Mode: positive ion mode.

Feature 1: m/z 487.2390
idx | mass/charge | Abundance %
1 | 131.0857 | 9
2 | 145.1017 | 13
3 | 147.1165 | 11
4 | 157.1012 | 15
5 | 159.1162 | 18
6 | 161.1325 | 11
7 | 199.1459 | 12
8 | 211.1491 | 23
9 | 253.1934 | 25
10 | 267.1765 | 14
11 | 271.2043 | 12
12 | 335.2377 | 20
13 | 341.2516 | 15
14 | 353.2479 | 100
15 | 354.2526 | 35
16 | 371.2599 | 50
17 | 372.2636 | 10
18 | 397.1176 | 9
Best ion formula, uncertain: C24H39O8S+. Likely class: Steroids and steroid derivatives. Retention 3.1 min.
Peaks:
371.2599 C21H39O3S+
335.2377 C21H35OS+
271.2043 C19H27O+
253.1934 C19H25+
211.1491 C16H19+
161.1325 C12H17+
159.1162 C12H15+
157.1012 C12H13+
147.1165 C11H15+
145.1017 C11H13+
131.0857 C10H11+
Structure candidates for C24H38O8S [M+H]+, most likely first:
0.21 CC(CCC(=O)O)C1CCC2C3C(OS(=O)(=O)O)CC4CC(=O)CCC4(C)C3CC(O)C12C
0.03 CC(CCC(=O)O)C1CCC2C3C(O)C=C4CC(OS(=O)(=O)O)CCC4(C)C3CC(O)C12C (in silico)
0.76 other

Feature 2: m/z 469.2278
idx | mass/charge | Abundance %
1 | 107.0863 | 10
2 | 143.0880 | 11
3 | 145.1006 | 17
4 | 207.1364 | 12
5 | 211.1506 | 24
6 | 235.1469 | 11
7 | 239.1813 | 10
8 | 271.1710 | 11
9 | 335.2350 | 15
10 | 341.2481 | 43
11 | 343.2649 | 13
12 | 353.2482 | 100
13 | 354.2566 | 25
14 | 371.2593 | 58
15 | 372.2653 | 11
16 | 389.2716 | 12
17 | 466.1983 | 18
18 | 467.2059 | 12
Best ion formula, uncertain: C24H37O7S+. Retention 3.1 min.
Peaks:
389.2716 C24H37O4+ (loss of SO3)
371.2593 C24H35O3+ (loss of H2O4S)
353.2482 C21H37O2S+
343.2649 C23H35O2+
235.1469 C18H19+
207.1364 C13H19O2+
145.1006 C11H13+
143.0880 C8H15S+
107.0863 C8H11+

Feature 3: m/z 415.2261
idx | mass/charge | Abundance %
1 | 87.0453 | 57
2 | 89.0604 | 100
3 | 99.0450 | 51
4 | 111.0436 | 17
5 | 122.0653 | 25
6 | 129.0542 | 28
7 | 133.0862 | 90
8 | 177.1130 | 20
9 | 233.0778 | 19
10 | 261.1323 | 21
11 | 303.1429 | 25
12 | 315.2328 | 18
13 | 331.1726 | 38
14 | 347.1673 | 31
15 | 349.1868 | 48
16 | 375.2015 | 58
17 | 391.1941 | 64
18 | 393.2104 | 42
Small ions: 89.0604 C4H9O2+, 87.0453 C4H7O2+. Retention 3.7 min.

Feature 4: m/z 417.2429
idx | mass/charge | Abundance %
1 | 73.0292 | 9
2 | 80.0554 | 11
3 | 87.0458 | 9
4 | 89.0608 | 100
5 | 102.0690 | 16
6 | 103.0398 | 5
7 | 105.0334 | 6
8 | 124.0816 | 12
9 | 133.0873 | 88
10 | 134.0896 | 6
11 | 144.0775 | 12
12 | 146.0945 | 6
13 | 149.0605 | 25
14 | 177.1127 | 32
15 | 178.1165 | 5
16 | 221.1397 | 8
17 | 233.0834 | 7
Reads as magnesium adduct ion (MgC13H37N4O9+). Retention 3.7 min.

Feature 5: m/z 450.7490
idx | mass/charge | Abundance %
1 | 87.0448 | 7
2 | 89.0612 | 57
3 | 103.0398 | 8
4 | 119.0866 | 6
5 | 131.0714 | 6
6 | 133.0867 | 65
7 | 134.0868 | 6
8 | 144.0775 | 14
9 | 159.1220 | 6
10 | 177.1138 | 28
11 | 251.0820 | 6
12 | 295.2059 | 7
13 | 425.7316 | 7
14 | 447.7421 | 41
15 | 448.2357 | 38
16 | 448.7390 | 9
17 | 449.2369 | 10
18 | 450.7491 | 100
Small ions: 89.0612 C4H9O2+, 87.0448 C4H7O2+. Retention 3.8 min.

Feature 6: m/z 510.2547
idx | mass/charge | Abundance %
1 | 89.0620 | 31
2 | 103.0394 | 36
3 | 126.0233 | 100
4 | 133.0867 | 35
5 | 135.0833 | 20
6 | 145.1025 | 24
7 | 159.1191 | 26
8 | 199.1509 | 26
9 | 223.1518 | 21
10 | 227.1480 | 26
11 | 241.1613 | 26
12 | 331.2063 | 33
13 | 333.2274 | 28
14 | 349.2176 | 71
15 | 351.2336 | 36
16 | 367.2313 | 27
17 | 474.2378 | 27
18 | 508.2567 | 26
Best ion formula, uncertain: C26H40NO7S+. Retention 4.0 min.
Peaks:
474.2378 C26H36NO5S+ (loss of 2 H2O)
227.1480 C13H23OS+
223.1518 C14H23S+
145.1025 C11H13+
135.0833 C6H15OS+
126.0233 C2H8NO3S+
103.0394 C4H7O3+

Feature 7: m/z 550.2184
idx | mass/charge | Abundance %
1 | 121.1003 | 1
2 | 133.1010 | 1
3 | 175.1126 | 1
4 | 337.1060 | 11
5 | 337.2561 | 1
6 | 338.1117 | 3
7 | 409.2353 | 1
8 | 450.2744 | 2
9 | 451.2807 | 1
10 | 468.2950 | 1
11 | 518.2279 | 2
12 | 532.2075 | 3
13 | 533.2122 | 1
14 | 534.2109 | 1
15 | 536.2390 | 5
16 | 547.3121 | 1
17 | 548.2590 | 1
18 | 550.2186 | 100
Precursor loses H2O to 532.2075. Retention 4.2 min.

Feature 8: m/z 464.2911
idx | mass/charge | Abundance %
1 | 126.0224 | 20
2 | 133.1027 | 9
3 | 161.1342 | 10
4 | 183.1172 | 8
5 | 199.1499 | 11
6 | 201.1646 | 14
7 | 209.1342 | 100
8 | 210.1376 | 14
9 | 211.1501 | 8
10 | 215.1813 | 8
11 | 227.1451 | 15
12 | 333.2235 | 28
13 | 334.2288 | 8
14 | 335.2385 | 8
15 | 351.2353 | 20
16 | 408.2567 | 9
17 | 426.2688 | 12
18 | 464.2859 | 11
Tentative formulas, best first: C28H38N3O3+ 0.15. Retention 4.3 min.

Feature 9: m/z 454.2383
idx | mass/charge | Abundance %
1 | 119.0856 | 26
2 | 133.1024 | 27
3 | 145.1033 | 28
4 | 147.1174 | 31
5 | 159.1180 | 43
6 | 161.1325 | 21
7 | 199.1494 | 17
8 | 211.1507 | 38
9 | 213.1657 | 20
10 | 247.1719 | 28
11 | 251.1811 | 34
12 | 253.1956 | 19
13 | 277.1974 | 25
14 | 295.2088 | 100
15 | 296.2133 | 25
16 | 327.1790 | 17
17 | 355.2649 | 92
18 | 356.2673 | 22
Tentative formulas, best first: C22H36N3O5S+ 0.09. Retention 4.5 min.

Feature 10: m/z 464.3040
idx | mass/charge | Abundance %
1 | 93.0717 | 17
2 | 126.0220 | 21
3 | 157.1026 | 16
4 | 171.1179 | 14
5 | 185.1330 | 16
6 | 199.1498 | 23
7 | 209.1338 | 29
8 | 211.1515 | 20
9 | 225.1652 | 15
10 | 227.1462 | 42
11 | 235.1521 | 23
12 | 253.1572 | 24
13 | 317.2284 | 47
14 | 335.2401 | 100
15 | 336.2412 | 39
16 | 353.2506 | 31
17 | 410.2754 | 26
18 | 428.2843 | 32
C26H42NO6+; most likely C26H41NO6 as [M+H]+. No structure assigned. Likely class: Steroids and steroid derivatives. Retention 4.7 min.
Peaks:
428.2843 C26H38NO4+ (loss of 2 H2O)
353.2506 C24H33O2+
317.2284 C24H29+
253.1572 C18H21O+
235.1521 C11H23O5+
227.1462 C16H19O+
225.1652 C17H21+
209.1338 C16H17+
199.1498 C15H19+
185.1330 C14H17+
171.1179 C13H15+
157.1026 C12H13+
93.0717 C7H9+
Structure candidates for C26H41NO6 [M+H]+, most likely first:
0.49 7-oxo-glycodeoxycholate, CC(CCC(=O)NCC(=O)O)C1CCC2C3C(=O)CC4CC(O)CCC4(C)C3CC(O)C12C
0.51 other

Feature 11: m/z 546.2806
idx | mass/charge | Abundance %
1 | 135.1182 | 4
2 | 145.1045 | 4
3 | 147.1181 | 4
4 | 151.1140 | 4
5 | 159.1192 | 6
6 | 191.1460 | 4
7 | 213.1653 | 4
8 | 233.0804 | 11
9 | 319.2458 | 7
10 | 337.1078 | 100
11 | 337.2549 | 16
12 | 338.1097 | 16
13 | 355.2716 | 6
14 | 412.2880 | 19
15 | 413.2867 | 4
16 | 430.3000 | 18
Best ion formula, uncertain: C26H44NO9S+. Some main peaks are unassigned, so the spectrum may be mixed. Retention 5.0 min.

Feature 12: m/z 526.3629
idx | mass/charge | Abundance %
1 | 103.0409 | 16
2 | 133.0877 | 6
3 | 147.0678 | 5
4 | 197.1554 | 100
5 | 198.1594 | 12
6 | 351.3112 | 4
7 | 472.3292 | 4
Best ion formula, uncertain: C29H52NO5S+. Likely class: Steroids and steroid derivatives. This scan alone may not settle the call. Retention 5.1 min.
Peaks:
472.3292 C29H46NO2S+ (loss of 3 H2O)
351.3112 C23H43S+
197.1554 C12H21O2+
103.0409 C4H7O3+

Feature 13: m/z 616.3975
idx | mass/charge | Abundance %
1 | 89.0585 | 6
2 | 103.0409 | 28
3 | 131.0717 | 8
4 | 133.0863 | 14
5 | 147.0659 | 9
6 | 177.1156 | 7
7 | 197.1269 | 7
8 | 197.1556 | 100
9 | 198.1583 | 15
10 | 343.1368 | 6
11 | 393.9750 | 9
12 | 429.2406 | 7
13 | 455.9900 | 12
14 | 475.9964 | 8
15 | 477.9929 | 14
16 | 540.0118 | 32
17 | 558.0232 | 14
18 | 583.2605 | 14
C28H58NO13+; most likely C28H54O13 as [M+NH4]+. No structure assigned. This scan alone may not settle the call. Retention 5.2 min.
Peaks:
197.1556 C12H21O2+
147.0659 C6H11O4+
133.0863 C6H13O3+
131.0717 C6H11O3+
103.0409 C4H7O3+
89.0585 C4H9O2+

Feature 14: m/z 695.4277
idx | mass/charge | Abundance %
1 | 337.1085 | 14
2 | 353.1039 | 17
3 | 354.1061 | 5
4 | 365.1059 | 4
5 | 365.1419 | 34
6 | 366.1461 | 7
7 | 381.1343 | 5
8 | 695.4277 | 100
Best ion formula, uncertain: C32H64NaO14+. Another ion of the same compound would help confirm this. Retention 5.2 min.

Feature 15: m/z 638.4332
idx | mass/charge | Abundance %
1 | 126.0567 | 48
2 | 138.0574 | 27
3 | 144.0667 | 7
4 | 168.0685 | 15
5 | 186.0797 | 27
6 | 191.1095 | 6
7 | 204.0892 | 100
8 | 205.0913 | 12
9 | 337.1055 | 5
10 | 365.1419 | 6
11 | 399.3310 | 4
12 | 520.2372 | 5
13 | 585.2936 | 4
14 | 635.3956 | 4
C35H60NO9+; most likely C35H59NO9 as [M+H]+. No structure assigned. Retention 5.4 min.
Peaks:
399.3310 C27H43O2+
204.0892 C8H14NO5+
191.1095 C12H15O2+
144.0667 C6H10NO3+
126.0567 C6H8NO2+
Structure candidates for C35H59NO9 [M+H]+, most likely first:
0.09 CC(=O)NC1C(OC2CC3CC(O)CCC3(C)C3CCC4(C)C(C(C)CCCC(C)C(=O)O)CCC4C23)OC(CO)C(O)C1O (in silico)
0.03 CC(=O)NC1C(OC2CCC3(C)C(C2)CC(O)C2C3CCC3(C)C(C(C)CCCC(C)C(=O)O)CCC23)OC(CO)C(O)C1O (in silico)
0.88 other

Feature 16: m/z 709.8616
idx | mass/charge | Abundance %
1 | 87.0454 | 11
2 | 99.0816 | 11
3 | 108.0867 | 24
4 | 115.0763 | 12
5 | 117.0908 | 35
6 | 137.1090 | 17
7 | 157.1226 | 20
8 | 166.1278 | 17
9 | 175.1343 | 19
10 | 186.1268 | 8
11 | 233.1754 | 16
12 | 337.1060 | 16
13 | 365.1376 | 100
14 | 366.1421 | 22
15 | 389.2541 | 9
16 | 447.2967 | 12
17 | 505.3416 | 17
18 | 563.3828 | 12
Small ions: 137.1090 C8H13N2+, 87.0454 C4H7O2+. Retention 9.4 min.

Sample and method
Organism or sample type: Homo sapiens
Mass spectrometer: maXis
Preparation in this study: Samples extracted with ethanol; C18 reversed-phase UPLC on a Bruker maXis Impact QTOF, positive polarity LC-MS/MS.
Run details: material: feces; method: C18 RP-UPLC maXis Impact positive mode; clinical group: healthy late preterm infant
MassIVE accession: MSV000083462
